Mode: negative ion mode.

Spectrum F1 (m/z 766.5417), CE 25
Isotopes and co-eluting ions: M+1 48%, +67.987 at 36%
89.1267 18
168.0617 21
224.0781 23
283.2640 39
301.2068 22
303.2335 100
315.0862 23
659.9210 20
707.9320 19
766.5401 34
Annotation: Composition C43H77NO8P-; not identified further. A better scan would help confirm this. RT 22.9 min.

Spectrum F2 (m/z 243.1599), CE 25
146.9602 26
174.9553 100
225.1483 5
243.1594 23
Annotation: Best ion formula, uncertain: C13H23O4-. Some main peaks are unassigned, so the spectrum may be mixed. The spectrum may be mixed. RT 22.9 min.

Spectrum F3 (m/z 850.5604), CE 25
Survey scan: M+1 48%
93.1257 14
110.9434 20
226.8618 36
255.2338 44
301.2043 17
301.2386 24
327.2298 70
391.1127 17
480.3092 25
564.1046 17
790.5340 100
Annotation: Composition C47H81NO10P-; not identified further. RT 22.9 min.

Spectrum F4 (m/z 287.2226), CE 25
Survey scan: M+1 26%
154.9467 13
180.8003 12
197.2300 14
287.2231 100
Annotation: Best ion formula, uncertain: C16H31O4-. Another ion of the same compound would help confirm this. RT 22.7 min.

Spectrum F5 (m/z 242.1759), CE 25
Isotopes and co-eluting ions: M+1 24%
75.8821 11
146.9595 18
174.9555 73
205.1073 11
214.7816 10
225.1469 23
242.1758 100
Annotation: Best ion formula, uncertain: C13H24NO3-. The call may need more than this one scan. RT 22.7 min.

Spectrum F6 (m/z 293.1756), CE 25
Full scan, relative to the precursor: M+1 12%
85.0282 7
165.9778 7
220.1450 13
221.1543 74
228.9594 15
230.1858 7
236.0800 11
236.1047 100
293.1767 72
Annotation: Ion C17H25O4-, likely [M-H]- of C17H26O4; structure open. A better scan would help confirm this. RT 23.2 min.
Fragment ions: m/z 293.1767 C17H25O4- (precursor); m/z 236.1047 C13H16O4-•; m/z 221.1543 C14H21O2-

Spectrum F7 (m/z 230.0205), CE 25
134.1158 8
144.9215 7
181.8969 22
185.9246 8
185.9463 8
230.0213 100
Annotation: Likely inorganic or metal-containing ion. RT 22.7 min.

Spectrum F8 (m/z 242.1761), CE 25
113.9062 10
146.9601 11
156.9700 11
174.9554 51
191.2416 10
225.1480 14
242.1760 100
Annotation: Best ion formula, uncertain: C13H24NO3-. The call may need more than this one scan. RT 23.5 min.

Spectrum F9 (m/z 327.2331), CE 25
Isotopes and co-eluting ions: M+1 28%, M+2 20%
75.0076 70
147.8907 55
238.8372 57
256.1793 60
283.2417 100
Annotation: Best ion formula, uncertain: C22H31O2-. May be an in-source fragment. Some main peaks are unassigned, so the spectrum may be mixed. RT 23.1 min.

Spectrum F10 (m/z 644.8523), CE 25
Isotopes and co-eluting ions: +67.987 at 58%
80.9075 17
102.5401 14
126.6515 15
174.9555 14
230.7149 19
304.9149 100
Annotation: Likely inorganic or metal-containing ion. A better scan would help confirm this. RT 22.7 min.

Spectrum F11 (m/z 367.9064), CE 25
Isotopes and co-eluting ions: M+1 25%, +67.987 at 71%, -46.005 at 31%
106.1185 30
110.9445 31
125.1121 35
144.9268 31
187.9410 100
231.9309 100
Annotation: Likely inorganic or metal-containing ion. RT 22.9 min.

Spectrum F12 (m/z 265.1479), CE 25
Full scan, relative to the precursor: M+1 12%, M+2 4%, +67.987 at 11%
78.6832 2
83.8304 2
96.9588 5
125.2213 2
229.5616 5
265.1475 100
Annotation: Likely inorganic or metal-containing ion. A better scan would help confirm this. RT 23.5 min.

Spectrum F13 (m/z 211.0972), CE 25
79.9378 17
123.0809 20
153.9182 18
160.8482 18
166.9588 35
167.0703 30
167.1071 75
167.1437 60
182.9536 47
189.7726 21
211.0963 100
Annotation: Neutral losses: CO2 to 167.1071. Formula: undetermined. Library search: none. The spectrum may be mixed. RT 23.4 min.

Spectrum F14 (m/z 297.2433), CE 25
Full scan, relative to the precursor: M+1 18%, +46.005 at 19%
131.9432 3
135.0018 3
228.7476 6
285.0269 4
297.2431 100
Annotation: Best ion formula, uncertain: C18H33O3-. A better scan would help confirm this. RT 22.7 min.

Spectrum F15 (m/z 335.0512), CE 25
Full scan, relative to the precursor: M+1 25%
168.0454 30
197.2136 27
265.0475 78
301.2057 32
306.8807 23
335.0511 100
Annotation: Tentatively Bisphenol AF, Oc1ccc(C(c2ccc(O)cc2)(C(F)(F)F)C(F)(F)F)cc1 or a related isomer (C15H10F6O2, [M-H]-). RT 23.3 min.

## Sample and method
Organism: Mus musculus
Instrument: Thermo Q Exactive Plus Orbitrap
Time: 3 h NAC
Method: negative mode, reversed phase C18
Genotype: wild type
Treatment: 24 h fasting then N-acetylcysteine
Material: liver
This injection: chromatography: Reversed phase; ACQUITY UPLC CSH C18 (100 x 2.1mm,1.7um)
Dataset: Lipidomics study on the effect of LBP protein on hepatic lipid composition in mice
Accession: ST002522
